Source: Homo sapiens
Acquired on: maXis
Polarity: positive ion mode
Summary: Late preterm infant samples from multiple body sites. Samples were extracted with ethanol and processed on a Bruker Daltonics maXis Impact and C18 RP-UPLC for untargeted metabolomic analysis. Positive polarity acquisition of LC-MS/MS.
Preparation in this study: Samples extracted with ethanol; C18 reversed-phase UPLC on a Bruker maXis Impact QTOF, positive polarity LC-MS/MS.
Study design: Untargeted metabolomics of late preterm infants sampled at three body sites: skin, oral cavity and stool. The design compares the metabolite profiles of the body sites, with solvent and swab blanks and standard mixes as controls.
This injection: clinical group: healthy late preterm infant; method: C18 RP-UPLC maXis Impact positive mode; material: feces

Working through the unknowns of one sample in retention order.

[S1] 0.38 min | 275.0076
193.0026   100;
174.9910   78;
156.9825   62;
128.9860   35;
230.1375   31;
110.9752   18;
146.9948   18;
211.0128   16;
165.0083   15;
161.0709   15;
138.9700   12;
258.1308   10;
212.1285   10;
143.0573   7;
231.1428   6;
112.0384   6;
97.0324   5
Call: Reads as metal adduct ion. Estimated probability 0.84.

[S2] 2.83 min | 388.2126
133.0860   100;
89.0607   81;
177.1124   26;
371.2310   11;
105.0354   7 = C7H5O+;
239.1496   6;
149.0612   5 = C9H9O2+
Call: Best ion formula, uncertain: C22H30NO5+. Estimated probability 0.64.

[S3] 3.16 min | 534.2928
213.1244   100 = C10H17N2O3+;
214.1271   10;
209.0924   9 = C10H13N2O3+;
487.5477   8;
181.0973   8 = C9H13N2O2+;
105.0342   7 = C7H5O+;
116.0717   7 = C5H10NO2+;
285.0639   7;
197.0129   5;
337.1039   5 = C15H17N2O7+;
391.0875   5;
267.0566   5;
149.0591   5;
215.0236   4;
391.2314   4;
70.0666   4;
195.1033   3;
167.0689   3;
321.1373   3;
229.0889   3;
286.0680   3;
223.0608   3
Call: Ion C26H40N5O7+, likely [M+H]+ of C26H39N5O7; structure open. This scan alone may not settle the call. Estimated probability 0.90.

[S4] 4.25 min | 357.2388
84.0823   100 = C5H10N+;
130.0870   86 = C6H12NO2+;
105.0344   65 = C7H5O+;
163.0770   57 = C10H11O2+;
293.2241   53 = C17H29N2O2+;
147.1167   29 = C11H15+;
217.1587   22 = C15H21O+;
275.2133   22 = C17H27N2O+;
129.1022   20 = C6H13N2O+;
235.1691   12;
339.2274   11 = C18H31N2O4+;
276.2115   10;
150.0932   10 = C9H12NO+;
193.1227   9 = C12H17O2+;
294.2106   8 = C17H28NO3+;
85.0865   7;
165.1017   7 = C9H13N2O+;
121.1030   7 = C9H13+;
218.1623   6;
321.2169   6 = C18H29N2O3+;
248.2006   6 = C16H26NO+;
105.0550   6 = C4H9O3+
Call: Ion C18H33N2O5+, likely [M+H]+ of C18H32N2O5; structure open. Likely class: Carboxylic acids and derivatives. This scan alone may not settle the call. Estimated probability 0.90.

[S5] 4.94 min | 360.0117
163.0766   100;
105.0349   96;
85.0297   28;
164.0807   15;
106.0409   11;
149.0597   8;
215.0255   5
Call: Low-mass fragments fit 85.0297 C4H5O2+. Ranked ion formulas (unconfirmed): C15H10N3O4S2+ (100% of fragment height); C13H16BrClN3O2+ (100% of fragment height).

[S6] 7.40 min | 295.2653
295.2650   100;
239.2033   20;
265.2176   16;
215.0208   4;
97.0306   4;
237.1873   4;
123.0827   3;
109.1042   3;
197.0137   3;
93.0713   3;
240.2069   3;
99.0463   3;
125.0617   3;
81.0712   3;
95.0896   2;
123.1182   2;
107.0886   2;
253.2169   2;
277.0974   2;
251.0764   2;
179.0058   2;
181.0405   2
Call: Neutral losses: C3H6 to 253.2169, C4H8 to 239.2033. Ranked ion formulas (unconfirmed): C19H35O2+ (67% of fragment height). If C19H35O2+: peaks explained: 265.2176 C17H29O2+, 253.2169 C16H29O2+, 239.2033 C15H27O2+, 237.1873 C15H25O2+, 125.0617 C7H9O2+, 123.1182 C9H15+, 123.0827 C8H11O+, 99.0463 C5H7O2+, 97.0306 C5H5O2+, 93.0713 C7H9+, 81.0712 C6H9+.
